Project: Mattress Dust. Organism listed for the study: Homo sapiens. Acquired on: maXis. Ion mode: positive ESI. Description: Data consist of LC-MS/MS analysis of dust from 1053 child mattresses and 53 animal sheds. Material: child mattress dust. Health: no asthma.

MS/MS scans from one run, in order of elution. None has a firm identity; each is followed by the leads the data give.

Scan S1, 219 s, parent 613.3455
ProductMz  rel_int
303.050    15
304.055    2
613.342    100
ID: The ion is C26H54NaO14+. Another ion of the same compound would help confirm this.

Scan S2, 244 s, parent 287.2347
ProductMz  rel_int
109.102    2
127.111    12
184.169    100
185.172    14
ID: Likely carboxymethyl-dimethyl-[3-(octanoylamino)propyl]azanium, CCCCCCCC(=O)NCCC[N+](C)(C)CC(=O)[O-] (C15H30N2O3, [M+H]+). Confidence 0.82.
Ranked candidates for C15H30N2O3 [M+H]+: carboxymethyl-dimethyl-[3-(octanoylamino)propyl]azanium, CCCCCCCC(=O)NCCC[N+](C)(C)CC(=O)[O-] (0.82); other (0.18)
Peak assignments: 127.111: C8H15O+ (piece *C(=O)CCCCCCC); 184.169: C11H22NO+ (piece *CCCNC(=O)CCCCCCC)

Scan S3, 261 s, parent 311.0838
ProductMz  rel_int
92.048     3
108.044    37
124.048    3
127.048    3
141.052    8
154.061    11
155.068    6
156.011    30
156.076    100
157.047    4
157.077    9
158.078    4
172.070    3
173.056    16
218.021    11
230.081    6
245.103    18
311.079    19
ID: Likely Sulfadimethoxine, COc1cc(NS(=O)(=O)c2ccc(N)cc2)nc(OC)n1 (C12H14N4O4S, [M+H]+). Likely class: Benzene and substituted derivatives. Confidence 0.78.
Ranked candidates for C12H14N4O4S [M+H]+: Sulfadimethoxine, COc1cc(NS(=O)(=O)c2ccc(N)cc2)nc(OC)n1 (0.78); sulphamoprine, COc1cc(OC)nc(NS(=O)(=O)c2ccc(N)cc2)n1 (0.09); Sulfadoxine, COc1ncnc(NS(=O)(=O)c2ccc(N)cc2)c1OC (0.05); other (0.08)
Peak assignments: 108.044: C6H6NO+; 154.061: C6H8N3O2+ (piece *Nc1cc(OC)nc(OC)n1); 156.011: C6H6NO2S+ (piece *S(=O)(=O)c1ccc(N)cc1); 156.076: C6H10N3O2+ (piece *Nc1cc(OC)nc(OC)n1); 173.056: C6H9N2O4+; 245.103: C12H13N4O2+ (loss of H2O2S); 311.079: precursor

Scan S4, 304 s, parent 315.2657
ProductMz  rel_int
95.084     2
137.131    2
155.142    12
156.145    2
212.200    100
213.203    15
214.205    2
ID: Tentatively 2-[3-(decanoylamino)propyl-dimethylazaniumyl]acetate, CCCCCCCCCC(=O)NCCC[N+](C)(C)CC(=O)[O-] (C17H34N2O3, [M+H]+). Confidence 0.54.
Ranked candidates for C17H34N2O3 [M+H]+: 2-[3-(decanoylamino)propyl-dimethylazaniumyl]acetate, CCCCCCCCCC(=O)NCCC[N+](C)(C)CC(=O)[O-] (0.54); other (0.46)
Peak assignments: 155.142: C10H19O+; 212.200: C13H26NO+

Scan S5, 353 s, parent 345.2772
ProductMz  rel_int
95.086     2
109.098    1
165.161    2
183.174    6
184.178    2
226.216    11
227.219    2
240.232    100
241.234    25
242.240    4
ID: Ion formula probably C18H37N2O4+. Confidence 0.52.
Peak assignments: 183.174: C12H23O+; 226.216: C14H28NO+; 240.232: C15H30NO+

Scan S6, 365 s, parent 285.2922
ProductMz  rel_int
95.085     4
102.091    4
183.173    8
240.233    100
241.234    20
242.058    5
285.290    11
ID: Likely N-[3-(Dimethylamino)propyl]dodecanamide, CCCCCCCCCCCC(=O)NCCCN(C)C or a close isomer (C17H36N2O, [M+H]+). Likely class: Fatty Acyls. Confidence 0.90.
Ranked candidates for C17H36N2O [M+H]+: N-[3-(Dimethylamino)propyl]dodecanamide, CCCCCCCCCCCC(=O)NCCCN(C)C (0.90); other (0.10)
Peak assignments: 183.173: C12H23O+; 240.233: C15H30NO+ (loss of C2H7N); 285.290: precursor

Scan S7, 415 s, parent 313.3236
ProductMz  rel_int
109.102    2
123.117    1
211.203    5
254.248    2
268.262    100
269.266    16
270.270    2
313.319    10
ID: Likely N-[3-(dimethylamino)propyl]tetradecanamide, CCCCCCCCCCCCCC(=O)NCCCN(C)C or a close isomer (C19H40N2O, [M+H]+). Likely class: Fatty Acyls. Confidence 0.81.
Ranked candidates for C19H40N2O [M+H]+: N-[3-(dimethylamino)propyl]tetradecanamide, CCCCCCCCCCCCCC(=O)NCCCN(C)C (0.81); other (0.19)
Peak assignments: 268.262: C17H34NO+ (loss of C2H7N); 313.319: precursor

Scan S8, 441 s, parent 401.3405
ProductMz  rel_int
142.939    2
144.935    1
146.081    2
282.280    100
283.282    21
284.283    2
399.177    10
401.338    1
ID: [M+H]+ of C22H44N2O4; a weak lead is CCCCCCCCCCCCCCCC(=O)NCCN(CCO)CC(=O)O or something close to it. Likely class: Carboxylic acids and derivatives. Confidence 0.63.
Ranked candidates for C22H44N2O4 [M+H]+: CCCCCCCCCCCCCCCC(=O)NCCN(CCO)CC(=O)O (0.63); other (0.37)
Peak assignments: 282.280: C18H36NO+; 401.338: precursor

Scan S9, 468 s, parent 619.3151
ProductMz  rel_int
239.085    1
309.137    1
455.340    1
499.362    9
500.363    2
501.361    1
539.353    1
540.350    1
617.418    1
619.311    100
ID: Candidate ion formulas, none certain: C27H53N2NaO8PS+, score 0.14. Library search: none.

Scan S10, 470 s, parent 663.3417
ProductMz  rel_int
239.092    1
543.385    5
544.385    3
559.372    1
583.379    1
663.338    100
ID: Candidate ion formulas, none certain: C39H52O7P+, score 0.12. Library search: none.

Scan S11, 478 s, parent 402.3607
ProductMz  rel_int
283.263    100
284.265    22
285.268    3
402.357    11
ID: Ion formula probably C23H48NO4+. Confidence 0.63.
Ranked candidates for C23H48NO4 [M]+: 2-hexadecanoyloxyethyl-bis(2-hydroxyethyl)-methylazanium, CCCCCCCCCCCCCCCC(=O)OCC[N+](C)(CCO)CCO (0.47); other (0.53)
Peak assignments: 283.263: C18H35O2+; 402.357: precursor

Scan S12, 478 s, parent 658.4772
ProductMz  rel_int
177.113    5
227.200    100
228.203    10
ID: Ion formula probably C32H68NO12+. Another ion of the same compound would help confirm this. Confidence 0.64.
Peak assignments: 227.200: C14H27O2+

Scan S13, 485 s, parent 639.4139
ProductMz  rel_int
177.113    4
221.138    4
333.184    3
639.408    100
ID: Likely Nonoxynol-9, CCCCCCCCCc1ccc(OCCOCCOCCOCCOCCOCCOCCOCCOCCO)cc1 (C33H60O10, [M+Na]+). This scan alone may not settle the call. Confidence 0.76.
Ranked candidates for C33H60O10 [M+Na]+: Nonoxynol-9, CCCCCCCCCc1ccc(OCCOCCOCCOCCOCCOCCOCCOCCOCCO)cc1 (0.76); other (0.24)
Peak assignments: 221.138: C10H21O5+ (piece *CCOCCOCCOCCOCCO); 639.408: precursor

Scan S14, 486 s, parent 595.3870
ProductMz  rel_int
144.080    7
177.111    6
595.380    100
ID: Ion formula probably C33H55O9+. This scan alone may not settle the call.

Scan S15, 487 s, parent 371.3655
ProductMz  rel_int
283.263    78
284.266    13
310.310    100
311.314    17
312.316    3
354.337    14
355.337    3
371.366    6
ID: C22H47N2O2+; most likely C22H46N2O2 as [M+H]+. No structure assigned. Confidence 0.98.
Ranked candidates for C22H46N2O2 [M+H]+: N-[2-(2-hydroxyethylamino)ethyl]octadecanamide, CCCCCCCCCCCCCCCCCC(=O)NCCNCCO (0.30); N-(2-aminoethyl)-N-(2-hydroxyethyl)octadecanamide, CCCCCCCCCCCCCCCCCC(=O)N(CCN)CCO (0.03); other (0.67)
Peak assignments: 283.263: C18H35O2+ (loss of C4H12N2); 310.310: C20H40NO+ (loss of C2H7NO); 354.337: C22H44NO2+ (loss of NH3); 371.366: precursor
